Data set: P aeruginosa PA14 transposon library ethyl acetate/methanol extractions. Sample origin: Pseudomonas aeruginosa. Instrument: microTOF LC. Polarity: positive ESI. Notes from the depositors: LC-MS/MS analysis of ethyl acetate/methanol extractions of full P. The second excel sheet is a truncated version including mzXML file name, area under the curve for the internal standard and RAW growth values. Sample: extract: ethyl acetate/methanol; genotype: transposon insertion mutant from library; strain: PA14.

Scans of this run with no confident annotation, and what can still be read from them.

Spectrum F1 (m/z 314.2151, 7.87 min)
strong (>30%): 175.0603 188.0706 [C11H10NO2+] 314.2151 [C20H28NO2+ precursor]
medium (5-30%): 146.0693 147.0693 174.0576 176.0646 186.0541 [C11H8NO2+] 189.0771 190.0863 [C11H12NO2+] 192.0645 200.0699 [C12H10NO2+] 216.1069 282.1287 312.2040 312.3653
weak (<5%): 172.0753 [C11H10NO+] 185.0842 199.0881 202.0862 [C12H12NO2+] 212.0965 256.1303 [C16H18NO2+ loss of C4H10] 298.1416
Result: Best ion formula, uncertain: C20H28NO2+. A better scan would help confirm this.
Structure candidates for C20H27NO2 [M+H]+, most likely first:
- 1-hydroxy-2-[(Z)-undec-4-enyl]quinolin-4-one, CCCCCCC=CCCCc1cc(=O)c2ccccc2n1O (0.06)
- 1-methoxy-3-methyl-2-[(E)-non-2-enyl]quinolin-4-one, CCCCCCC=CCc1c(C)c(=O)c2ccccc2n1OC (0.05)
- 2-((Z)-undec-4'-enyl)-4-hydroxyquinoline N-oxide, CCCCCCC=CCCCc1cc(O)c2ccccc2[n+]1[O-] (0.03)
- other (0.86)

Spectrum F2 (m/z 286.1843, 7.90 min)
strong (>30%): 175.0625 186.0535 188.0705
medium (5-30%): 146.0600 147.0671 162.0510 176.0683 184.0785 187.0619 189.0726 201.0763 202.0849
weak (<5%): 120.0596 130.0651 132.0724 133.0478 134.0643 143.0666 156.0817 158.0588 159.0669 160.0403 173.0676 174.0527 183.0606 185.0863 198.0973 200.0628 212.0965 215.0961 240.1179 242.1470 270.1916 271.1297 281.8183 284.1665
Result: Likely calcium adduct ion: CaC15H29NNa+.

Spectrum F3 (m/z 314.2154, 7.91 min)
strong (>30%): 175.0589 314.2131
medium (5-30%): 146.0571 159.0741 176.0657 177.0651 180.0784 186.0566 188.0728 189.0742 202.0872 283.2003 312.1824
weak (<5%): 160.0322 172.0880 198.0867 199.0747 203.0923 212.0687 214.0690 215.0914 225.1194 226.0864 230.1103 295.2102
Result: Best ion formula, uncertain: C20H28NO2+. A better scan would help confirm this.

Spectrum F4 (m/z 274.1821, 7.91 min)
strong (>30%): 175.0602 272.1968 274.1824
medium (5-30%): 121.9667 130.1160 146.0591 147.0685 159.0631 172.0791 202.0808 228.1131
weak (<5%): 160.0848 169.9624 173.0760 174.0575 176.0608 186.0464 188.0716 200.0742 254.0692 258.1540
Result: Best ion formula, uncertain: C17H24NO2+. A better scan would help confirm this. Much of the strong signal is not assigned to this ion.

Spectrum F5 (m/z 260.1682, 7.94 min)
strong (>30%): 175.0629 260.1647 [C16H22NO2+ precursor]
medium (5-30%): 146.0584 [C9H8NO+] 147.0675 176.0673 186.0529 188.0707 [C11H10NO2+ loss of C5H12]
weak (<5%): 74.9981 119.0699 130.0624 133.0523 158.0604 159.0695 161.0497 162.0560 174.0582 177.0735 185.0841 189.0778 190.0799 200.1065 202.0866 216.0975 241.9783 242.1591 258.1477
Result: Likely formula C16H21NO2 ([M+H]+, ion C16H22NO2+).
Structure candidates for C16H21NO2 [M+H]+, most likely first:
- 2-heptyl-3-hydroxy-4(1H)-Quinolone, CCCCCCCc1nc2ccccc2c(O)c1O (0.25)
- other (0.75)

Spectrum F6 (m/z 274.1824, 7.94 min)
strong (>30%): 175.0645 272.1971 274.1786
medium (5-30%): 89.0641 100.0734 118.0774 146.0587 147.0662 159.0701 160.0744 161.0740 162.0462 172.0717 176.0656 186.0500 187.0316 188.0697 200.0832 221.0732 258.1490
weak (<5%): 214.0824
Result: Likely formula C17H23NO2 ([M+H]+, ion C17H24NO2+).

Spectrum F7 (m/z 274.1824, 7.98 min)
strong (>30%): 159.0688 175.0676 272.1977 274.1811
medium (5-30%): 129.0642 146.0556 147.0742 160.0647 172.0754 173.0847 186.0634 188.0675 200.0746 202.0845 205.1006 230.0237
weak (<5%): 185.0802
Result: Best ion formula, uncertain: C17H24NO2+. A better scan would help confirm this.

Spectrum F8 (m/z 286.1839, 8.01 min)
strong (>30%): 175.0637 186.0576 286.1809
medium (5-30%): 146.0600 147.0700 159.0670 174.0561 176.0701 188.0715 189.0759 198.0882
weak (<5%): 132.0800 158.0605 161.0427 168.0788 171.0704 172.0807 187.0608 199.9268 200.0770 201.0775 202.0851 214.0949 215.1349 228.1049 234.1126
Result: Likely calcium adduct ion: CaC17H28N+.

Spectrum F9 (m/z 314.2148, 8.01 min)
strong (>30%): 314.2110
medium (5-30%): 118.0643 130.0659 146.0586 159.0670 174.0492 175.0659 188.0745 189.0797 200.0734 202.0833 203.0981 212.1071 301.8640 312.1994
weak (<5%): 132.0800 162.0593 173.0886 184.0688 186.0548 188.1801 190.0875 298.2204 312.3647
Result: Likely metal adduct ion.

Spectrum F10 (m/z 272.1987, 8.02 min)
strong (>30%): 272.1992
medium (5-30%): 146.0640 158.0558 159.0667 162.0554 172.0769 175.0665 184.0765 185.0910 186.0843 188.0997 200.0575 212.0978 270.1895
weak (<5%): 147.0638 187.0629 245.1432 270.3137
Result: Likely magnesium adduct ion: MgC13H27N3Na+. A better scan would help confirm this.

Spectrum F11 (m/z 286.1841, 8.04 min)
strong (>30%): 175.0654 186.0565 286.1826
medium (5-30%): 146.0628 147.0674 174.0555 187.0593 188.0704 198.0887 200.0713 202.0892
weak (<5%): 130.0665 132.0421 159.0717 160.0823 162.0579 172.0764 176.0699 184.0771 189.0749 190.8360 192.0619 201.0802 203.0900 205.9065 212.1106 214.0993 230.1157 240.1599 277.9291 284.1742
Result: Likely calcium adduct ion: CaC15H29NNa+.

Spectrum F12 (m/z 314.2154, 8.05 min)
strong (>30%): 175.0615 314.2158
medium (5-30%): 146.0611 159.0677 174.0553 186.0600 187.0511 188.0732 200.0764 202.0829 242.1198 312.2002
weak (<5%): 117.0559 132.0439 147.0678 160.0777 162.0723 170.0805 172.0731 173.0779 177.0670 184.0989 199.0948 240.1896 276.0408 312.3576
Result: Likely metal adduct ion.

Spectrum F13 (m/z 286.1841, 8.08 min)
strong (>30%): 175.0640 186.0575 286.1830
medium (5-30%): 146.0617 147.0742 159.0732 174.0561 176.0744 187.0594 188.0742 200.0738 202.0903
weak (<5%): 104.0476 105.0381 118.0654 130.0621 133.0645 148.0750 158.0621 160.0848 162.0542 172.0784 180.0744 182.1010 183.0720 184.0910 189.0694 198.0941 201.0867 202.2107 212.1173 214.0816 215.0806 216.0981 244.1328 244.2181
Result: Likely calcium adduct ion: CaC17H28N+.

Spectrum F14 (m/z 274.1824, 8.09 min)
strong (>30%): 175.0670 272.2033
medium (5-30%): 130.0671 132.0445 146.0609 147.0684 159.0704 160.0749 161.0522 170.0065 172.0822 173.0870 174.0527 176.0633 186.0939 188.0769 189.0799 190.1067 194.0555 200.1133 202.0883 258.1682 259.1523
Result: Likely calcium adduct ion: CaC14H29NNa+.

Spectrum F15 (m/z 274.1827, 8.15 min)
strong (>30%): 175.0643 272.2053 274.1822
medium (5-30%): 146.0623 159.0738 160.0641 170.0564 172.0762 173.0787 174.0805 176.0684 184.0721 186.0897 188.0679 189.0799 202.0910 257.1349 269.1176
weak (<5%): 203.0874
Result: Best ion formula, uncertain: C17H24NO2+. A better scan would help confirm this.

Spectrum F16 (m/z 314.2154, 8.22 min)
strong (>30%): 175.0645 314.2134 [C20H28NO2+ precursor]
medium (5-30%): 107.9688 146.0606 [C9H8NO+] 159.0681 174.0657 176.0688 184.8958 186.0527 [C11H8NO2+] 188.0730 189.0795 198.0982 202.0810 245.1449 312.2047
weak (<5%): 83.0473 [C5H7O+] 130.0741 147.0707 148.0514 184.0767 [C12H10NO+] 200.0817 202.2193 282.1430 312.3541
Result: Best ion formula, uncertain: C20H28NO2+. A better scan would help confirm this.
